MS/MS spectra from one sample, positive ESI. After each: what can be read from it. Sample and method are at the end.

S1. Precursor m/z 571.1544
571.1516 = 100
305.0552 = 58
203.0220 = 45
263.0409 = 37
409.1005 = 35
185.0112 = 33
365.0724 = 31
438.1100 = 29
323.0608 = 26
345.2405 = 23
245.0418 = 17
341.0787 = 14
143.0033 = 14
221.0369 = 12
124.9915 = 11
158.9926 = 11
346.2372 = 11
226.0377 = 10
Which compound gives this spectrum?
Ranked ion formulas (unconfirmed): C25H33Cl2N4O5S+ 0.11. Neutral losses: C6H10O5 to 409.1005. RT 0.6 min.

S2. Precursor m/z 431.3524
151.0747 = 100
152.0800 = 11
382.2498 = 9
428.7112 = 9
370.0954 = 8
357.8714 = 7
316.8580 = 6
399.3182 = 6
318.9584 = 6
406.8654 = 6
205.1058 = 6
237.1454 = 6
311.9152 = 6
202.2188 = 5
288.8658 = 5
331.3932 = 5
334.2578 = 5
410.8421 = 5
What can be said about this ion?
Best ion formula, uncertain: C28H47O3+. Confidence 0.54. RT 9.1 min.
Peak formulas, by exact mass: 151.0747 C9H11O2+

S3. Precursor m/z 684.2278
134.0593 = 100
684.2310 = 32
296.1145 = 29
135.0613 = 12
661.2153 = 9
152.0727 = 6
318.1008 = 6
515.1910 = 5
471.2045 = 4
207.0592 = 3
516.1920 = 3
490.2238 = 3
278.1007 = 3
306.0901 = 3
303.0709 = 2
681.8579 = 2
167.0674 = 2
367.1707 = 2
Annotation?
Best ion formula, uncertain: C32H39NNaO14+. Another ion of the same compound would help confirm this. Confidence 0.77. RT 3.6 min.
Peak formulas, by exact mass: 134.0593 C8H8NO+; 296.1145 C14H18NO6+; 684.2310 C32H39NNaO14+ (precursor)

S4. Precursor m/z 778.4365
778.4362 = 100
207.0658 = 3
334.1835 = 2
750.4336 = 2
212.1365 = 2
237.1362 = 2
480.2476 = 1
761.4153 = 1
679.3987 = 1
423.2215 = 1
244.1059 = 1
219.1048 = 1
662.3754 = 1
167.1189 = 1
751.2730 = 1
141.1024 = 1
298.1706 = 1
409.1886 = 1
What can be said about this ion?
Low-mass fragments fit 167.1189 C9H15N2O+. RT 3.0 min.

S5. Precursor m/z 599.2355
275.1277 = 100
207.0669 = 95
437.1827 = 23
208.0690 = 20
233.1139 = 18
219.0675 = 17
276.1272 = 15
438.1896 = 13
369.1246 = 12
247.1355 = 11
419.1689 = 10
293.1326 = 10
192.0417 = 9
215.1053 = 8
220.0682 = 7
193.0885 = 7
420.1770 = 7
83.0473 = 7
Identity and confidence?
Neutral losses: C6H10O5 to 437.1827, C6H12O6 to 419.1689, C12H20O10 to 275.1277. RT 3.1 min.

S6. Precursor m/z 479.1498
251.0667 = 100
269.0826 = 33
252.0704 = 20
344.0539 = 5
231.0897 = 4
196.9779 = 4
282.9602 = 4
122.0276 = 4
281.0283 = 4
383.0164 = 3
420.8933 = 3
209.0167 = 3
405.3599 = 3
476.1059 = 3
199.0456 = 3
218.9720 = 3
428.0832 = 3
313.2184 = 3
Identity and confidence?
Ion formula C28H24NaO6+; adduct and structure open. This scan alone may not settle the call. Confidence 0.94. RT 0.6 min.
Peak formulas, by exact mass: 251.0667 C14H12NaO3+; 269.0826 C16H13O4+

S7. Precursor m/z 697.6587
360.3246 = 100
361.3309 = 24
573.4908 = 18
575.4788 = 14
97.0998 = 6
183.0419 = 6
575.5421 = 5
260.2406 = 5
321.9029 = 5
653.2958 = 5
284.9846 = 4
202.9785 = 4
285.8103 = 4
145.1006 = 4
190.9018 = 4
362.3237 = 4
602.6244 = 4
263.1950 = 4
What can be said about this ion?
Best ion formula, uncertain: C44H86N2NaO2+. Another ion of the same compound would help confirm this. Confidence 0.89. RT 11.4 min.
Peak formulas, by exact mass: 97.0998 C7H13+

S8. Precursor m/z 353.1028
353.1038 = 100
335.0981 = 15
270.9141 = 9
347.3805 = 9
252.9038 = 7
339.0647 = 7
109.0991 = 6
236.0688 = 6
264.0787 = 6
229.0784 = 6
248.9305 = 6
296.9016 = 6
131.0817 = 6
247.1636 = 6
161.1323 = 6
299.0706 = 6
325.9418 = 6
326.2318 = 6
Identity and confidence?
Neutral losses: 3 H2O to 299.0706. Low-mass fragments fit 161.1323 C12H17+. RT 6.9 min.

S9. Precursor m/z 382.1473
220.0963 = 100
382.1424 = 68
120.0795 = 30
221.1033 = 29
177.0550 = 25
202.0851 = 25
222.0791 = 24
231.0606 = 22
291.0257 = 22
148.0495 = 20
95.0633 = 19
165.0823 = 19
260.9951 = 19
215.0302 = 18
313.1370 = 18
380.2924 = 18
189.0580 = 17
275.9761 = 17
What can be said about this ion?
Neutral losses: C6H10O5 to 220.0963, C6H12O6 to 202.0851. RT 1.4 min.

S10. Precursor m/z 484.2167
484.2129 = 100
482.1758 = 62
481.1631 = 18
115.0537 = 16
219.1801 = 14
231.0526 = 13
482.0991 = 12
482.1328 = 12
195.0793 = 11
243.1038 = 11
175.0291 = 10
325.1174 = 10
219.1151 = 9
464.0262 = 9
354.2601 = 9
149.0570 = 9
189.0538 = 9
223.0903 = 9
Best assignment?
Ion C22H31N5NaO6+, likely [M+Na]+ of C22H31N5O6; structure open. Likely class: Carboxylic acids and derivatives. Another ion of the same compound would help confirm this. Confidence 0.89. RT 2.6 min.
Peak formulas, by exact mass: 115.0537 C9H7+; 189.0538 C11H9O3+; 219.1801 C9H23N4O2+; 484.2129 C22H31N5NaO6+ (precursor)

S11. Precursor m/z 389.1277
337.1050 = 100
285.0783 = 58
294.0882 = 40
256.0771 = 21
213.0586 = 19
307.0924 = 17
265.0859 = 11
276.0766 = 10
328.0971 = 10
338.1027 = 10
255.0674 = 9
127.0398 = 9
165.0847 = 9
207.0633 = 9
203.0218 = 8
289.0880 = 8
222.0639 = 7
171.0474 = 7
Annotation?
Best ion formula, uncertain: C18H21N4O4S+. Confidence 0.57. RT 3.2 min.
Peak formulas, by exact mass: 127.0398 C6H7O3+; 171.0474 C8H11O2S+; 203.0218 C5H7N4O3S+; 213.0586 C10H13O3S+; 276.0766 C16H10N3O2+; 289.0880 C16H17O3S+
Chance of each structure for C18H20N4O4S [M+H]+: Cc1ccc(-c2nnc(CCC(=O)NCC(CO)Oc3cccnc3)o2)s1 (in silico): 0.10; Cc1ccc(-c2nnc(C(O)CC(=O)NCC(C)Oc3cccnc3)o2)s1 (in silico): 0.04; something else: 0.86

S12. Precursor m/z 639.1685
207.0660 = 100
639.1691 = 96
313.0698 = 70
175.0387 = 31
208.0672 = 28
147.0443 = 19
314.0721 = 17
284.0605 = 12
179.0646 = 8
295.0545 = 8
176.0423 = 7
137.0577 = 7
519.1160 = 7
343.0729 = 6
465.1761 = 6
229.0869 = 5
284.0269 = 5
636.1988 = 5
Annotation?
[M+H]+ of C32H30O14; a weak lead is COc1cc(C=CC(=O)OC2C(c3c(O)cc4oc(-c5ccc(O)cc5)cc(=O)c4c3O)OC(CO)C(O)C2O)cc(OC)c1O or something close to it. Likely class: Flavonoids. Confidence 0.52. RT 3.8 min.
Peak formulas, by exact mass: 147.0443 C9H7O2+; 175.0387 C10H7O3+; 207.0660 C11H11O4+; 229.0869 C14H13O3+; 313.0698 C17H13O6+; 519.1160 C24H23O13+; 639.1691 C32H31O14+ (precursor)
Chance of each structure for C32H30O14 [M+H]+: COc1cc(C=CC(=O)OC2C(c3c(O)cc4oc(-c5ccc(O)cc5)cc(=O)c4c3O)OC(CO)C(O)C2O)cc(OC)c1O: 0.17; COc1cc(C=CC(=O)OC2C(c3c(O)cc(O)c4c(=O)cc(-c5ccc(O)cc5)oc34)OC(CO)C(O)C2O)cc(OC)c1O (in silico): 0.04; COc1cc(C=CC(=O)OCC2OC(c3c(O)cc(O)c4c(=O)cc(-c5ccc(O)cc5)oc34)C(O)C(O)C2O)cc(OC)c1O (in silico): 0.03; something else: 0.76

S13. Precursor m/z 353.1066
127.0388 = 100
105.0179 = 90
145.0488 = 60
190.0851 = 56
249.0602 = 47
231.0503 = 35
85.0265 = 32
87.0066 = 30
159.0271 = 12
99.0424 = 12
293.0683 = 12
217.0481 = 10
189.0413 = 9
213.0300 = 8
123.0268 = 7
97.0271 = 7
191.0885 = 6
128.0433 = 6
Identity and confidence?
Best ion formula, uncertain: C13H21O11+. Another ion of the same compound would help confirm this. Confidence 0.84. RT 1.3 min.
Peak formulas, by exact mass: 87.0066 C3H3O3+; 97.0271 C5H5O2+; 105.0179 C3H5O4+; 127.0388 C6H7O3+; 145.0488 C6H9O4+; 217.0481 C12H9O4+; 231.0503 C9H11O7+; 249.0602 C9H13O8+

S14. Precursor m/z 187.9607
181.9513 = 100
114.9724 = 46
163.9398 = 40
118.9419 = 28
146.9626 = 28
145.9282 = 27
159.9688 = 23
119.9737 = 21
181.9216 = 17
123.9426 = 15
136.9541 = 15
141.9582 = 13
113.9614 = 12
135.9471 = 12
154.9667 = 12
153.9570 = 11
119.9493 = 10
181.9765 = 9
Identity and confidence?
Likely inorganic or metal-containing ion. Confidence 0.80. RT 15.0 min.

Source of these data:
Sample origin: Citrus sinensis
Acquired on: maXis 4G
Preparation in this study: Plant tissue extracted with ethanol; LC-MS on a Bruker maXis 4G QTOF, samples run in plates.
This injection: material: Budwood; hlb disease rating: 5; health: Sick; genotype: rootstock: Swingle; strain: Hamlin
Title: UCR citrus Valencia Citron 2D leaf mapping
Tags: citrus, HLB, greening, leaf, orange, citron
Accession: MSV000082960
